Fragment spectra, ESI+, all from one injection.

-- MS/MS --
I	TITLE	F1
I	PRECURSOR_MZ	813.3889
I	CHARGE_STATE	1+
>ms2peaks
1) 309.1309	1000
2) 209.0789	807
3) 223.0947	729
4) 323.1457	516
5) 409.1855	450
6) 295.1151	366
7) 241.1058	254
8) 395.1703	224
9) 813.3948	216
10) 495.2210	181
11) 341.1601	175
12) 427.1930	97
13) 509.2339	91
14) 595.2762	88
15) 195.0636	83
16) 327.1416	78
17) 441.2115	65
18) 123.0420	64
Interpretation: Ion formula probably C38H62NaO17+. This ion alone may not settle the call. Retention 4.5 min.

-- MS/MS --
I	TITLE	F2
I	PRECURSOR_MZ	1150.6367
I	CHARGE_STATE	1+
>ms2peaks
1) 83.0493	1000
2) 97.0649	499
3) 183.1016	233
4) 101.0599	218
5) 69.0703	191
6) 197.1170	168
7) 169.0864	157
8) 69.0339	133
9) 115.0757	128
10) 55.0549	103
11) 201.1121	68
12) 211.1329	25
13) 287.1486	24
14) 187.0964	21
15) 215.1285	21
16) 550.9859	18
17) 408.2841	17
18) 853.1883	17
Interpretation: By mass alone: 69.0703 C5H9+, 69.0339 C4H5O+, 55.0549 C4H7+. Retention 5.4 min.

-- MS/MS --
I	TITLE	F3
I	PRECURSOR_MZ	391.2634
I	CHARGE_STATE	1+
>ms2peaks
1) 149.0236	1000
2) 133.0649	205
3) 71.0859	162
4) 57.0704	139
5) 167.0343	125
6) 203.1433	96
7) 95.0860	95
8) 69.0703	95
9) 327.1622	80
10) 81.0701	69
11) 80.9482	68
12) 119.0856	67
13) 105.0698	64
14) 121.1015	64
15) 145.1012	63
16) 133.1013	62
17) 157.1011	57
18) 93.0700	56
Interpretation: Ion formula probably C27H35O2+. This ion alone may not settle the call. Some main peaks are unassigned, so the spectrum may be mixed. Retention 5.3 min.

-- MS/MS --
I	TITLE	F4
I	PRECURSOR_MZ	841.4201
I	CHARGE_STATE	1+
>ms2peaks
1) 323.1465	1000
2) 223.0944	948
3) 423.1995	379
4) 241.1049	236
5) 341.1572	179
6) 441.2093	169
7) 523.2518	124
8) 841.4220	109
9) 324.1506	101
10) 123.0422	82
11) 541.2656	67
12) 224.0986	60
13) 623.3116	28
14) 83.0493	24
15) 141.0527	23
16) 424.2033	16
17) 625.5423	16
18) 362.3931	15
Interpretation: Fragments: 323.1465 C15H24NaO6+, 241.1049 C10H18NaO5+, 223.0944 C10H16NaO4+. Ion formula probably C40H66NaO17+. Retention 4.8 min.

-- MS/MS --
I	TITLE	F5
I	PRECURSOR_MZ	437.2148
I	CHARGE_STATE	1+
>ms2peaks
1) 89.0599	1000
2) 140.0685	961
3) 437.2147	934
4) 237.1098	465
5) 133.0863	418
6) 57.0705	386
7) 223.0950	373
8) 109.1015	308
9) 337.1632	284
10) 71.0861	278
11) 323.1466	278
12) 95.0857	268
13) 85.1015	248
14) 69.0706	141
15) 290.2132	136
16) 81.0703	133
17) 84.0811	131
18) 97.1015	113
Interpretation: By mass alone: 109.1015 C8H13+, 95.0857 C7H11+, 89.0599 C4H9O2+, 85.1015 C6H13+, 81.0703 C6H9+, 71.0861 C5H11+, 69.0706 C5H9+, 57.0705 C4H9+. Retention 4.7 min.

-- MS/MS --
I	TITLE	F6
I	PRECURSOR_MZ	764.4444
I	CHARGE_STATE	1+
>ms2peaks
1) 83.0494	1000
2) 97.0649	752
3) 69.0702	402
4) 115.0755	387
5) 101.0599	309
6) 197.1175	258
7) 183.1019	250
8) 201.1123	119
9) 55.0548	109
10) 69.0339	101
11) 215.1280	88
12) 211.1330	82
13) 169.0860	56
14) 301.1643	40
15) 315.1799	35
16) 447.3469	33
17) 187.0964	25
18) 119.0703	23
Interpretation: By mass alone: 69.0702 C5H9+, 69.0339 C4H5O+, 55.0548 C4H7+. Retention 4.7 min.

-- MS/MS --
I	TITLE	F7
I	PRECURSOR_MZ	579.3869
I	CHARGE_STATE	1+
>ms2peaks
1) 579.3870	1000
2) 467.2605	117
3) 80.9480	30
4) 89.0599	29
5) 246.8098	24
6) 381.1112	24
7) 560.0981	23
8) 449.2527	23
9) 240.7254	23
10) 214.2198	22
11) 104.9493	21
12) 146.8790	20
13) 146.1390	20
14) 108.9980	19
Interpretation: Composition C31H56NaO8+; not identified further. This ion alone may not settle the call. Retention 5.9 min.

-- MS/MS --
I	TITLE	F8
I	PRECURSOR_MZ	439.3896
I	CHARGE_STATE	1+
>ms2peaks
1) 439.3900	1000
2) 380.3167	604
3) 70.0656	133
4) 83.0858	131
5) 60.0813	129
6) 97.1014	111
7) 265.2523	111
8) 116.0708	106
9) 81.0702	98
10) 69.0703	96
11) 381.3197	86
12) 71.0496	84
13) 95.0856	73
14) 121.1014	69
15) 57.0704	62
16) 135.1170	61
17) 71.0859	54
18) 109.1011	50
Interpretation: Precursor loses C3H9N to 380.3167. Candidate ion formulas, none certain: C26H51N2O3+ (score 0.65, explains 95%). If right, neutral C26H50N2O3, [M+H]+. Under C26H51N2O3+: peaks explained: 380.3167 C23H42NO3+, 83.0858 C6H11+, 70.0656 C4H8N+, 60.0813 C3H10N+. Retention 4.7 min.

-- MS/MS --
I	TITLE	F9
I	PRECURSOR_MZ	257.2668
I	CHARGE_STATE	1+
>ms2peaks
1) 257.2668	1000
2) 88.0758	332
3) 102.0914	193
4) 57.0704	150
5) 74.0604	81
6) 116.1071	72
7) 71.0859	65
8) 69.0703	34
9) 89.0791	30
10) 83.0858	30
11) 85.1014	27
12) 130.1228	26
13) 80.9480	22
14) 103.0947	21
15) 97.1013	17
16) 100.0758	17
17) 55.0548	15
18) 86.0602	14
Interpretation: Composition C16H34NO+; not identified further. The selected precursor is its M+1 isotope peak. Retention 5.2 min.

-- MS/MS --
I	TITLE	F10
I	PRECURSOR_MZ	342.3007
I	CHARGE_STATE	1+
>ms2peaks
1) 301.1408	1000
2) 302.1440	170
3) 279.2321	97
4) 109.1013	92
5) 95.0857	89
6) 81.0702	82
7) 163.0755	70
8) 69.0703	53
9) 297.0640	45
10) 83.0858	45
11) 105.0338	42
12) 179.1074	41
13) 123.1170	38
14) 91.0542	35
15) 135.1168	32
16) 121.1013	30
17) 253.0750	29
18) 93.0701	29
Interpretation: Peaks explained: 279.2321 C18H31O2+, 109.1013 C8H13+, 95.0857 C7H11+, 81.0702 C6H9+. C20H40NO3+; most likely C20H36O3 as [M+NH4]+. No structure assigned. Some main peaks are unassigned, so the spectrum may be mixed. Retention 4.7 min.

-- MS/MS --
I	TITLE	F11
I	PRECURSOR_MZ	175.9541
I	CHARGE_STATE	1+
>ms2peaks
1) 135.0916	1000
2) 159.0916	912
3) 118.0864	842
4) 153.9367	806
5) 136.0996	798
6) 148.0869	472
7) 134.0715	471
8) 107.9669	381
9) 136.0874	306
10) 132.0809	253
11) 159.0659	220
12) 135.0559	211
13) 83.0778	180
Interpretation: No annotation. Retention 7.5 min.

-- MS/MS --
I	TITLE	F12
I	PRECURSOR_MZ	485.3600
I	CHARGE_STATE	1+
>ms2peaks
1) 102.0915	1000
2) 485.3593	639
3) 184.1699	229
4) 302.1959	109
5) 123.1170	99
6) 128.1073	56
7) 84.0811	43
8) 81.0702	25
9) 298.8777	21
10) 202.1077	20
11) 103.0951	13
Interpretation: Fragments: 302.1959 C15H28NO5+, 184.1699 C11H22NO+, 123.1170 C9H15+, 102.0915 C5H12NO+. [M+H]+ of C26H48N2O6, probably CC1(C)CC(OC(=O)CCC(=O)OC2CC(C)(C)N(CCO)C(C)(C)C2)CC(C)(C)N1CCO. Retention 8.3 min.
Candidates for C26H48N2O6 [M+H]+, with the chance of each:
- CC1(C)CC(OC(=O)CCC(=O)OC2CC(C)(C)N(CCO)C(C)(C)C2)CC(C)(C)N1CCO 72%
- CCON1C(C)(C)CC(OC(=O)CCC(=O)OC2CC(C)(C)N(OCC)C(C)(C)C2)CC1(C)C 4%
- not listed 24%

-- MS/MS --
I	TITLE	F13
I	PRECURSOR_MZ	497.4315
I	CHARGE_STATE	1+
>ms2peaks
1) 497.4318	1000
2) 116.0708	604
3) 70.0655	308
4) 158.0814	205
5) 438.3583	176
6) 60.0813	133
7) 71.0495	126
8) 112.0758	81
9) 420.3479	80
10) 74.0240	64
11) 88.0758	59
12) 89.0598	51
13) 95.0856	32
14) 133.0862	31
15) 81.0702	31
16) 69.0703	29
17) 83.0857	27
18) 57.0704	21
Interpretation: Precursor loses C3H9N to 438.3583. Assigned ions: 438.3583 C26H48NO4+, 158.0814 C7H12NO3+, 116.0708 C5H10NO2+, 71.0495 C4H7O+, 70.0655 C4H8N+, 60.0813 C3H10N+. Ion formula probably C29H57N2O4+. Retention 4.7 min.

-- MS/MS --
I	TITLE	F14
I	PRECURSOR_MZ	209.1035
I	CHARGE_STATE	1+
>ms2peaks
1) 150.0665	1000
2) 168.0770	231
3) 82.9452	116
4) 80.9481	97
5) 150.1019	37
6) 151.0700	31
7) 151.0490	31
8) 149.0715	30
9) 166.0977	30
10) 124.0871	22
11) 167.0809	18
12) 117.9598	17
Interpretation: Ion formula probably C9H13N4O2+. Retention 7.5 min.

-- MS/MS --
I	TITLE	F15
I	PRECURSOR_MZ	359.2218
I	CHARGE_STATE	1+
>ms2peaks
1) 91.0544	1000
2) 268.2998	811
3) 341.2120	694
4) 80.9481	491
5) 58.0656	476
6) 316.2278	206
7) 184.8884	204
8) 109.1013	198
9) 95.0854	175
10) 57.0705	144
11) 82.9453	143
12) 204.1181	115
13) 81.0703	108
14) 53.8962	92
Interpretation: Precursor loses H2O to 341.2120. Assigned ions: 341.2120 C22H29O3+, 91.0544 C7H7+. C22H31O4+; most likely C22H30O4 as [M+H]+. No structure assigned. Retention 5.4 min.

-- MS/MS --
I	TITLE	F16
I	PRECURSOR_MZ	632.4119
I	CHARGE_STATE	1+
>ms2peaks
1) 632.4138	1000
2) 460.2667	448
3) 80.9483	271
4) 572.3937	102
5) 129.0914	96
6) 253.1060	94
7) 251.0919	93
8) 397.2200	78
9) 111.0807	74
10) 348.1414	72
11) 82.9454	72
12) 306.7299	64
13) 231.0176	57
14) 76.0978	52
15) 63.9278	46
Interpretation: Precursor loses C2H4O2 to 572.3937. Ion formula probably C34H59NNaO8+. This scan alone may not settle the call. Retention 5.6 min.

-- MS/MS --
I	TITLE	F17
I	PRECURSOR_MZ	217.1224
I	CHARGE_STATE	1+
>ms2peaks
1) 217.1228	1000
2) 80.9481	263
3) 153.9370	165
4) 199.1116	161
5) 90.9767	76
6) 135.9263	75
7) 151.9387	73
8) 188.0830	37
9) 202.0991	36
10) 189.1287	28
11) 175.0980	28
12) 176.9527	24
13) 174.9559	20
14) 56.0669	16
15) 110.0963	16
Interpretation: Precursor loses H2O to 199.1116, CO to 189.1287. Fragments: 199.1116 C14H15O+, 189.1287 C13H17O+. Ion formula probably C14H17O2+. Retention 5.5 min.

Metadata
Source given for the study: environmental samples
Acquired on: Q Exactive
Preparation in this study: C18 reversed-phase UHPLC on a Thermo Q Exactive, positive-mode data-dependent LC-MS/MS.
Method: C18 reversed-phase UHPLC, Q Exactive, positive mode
Dataset: EMP 500 Metabolomics
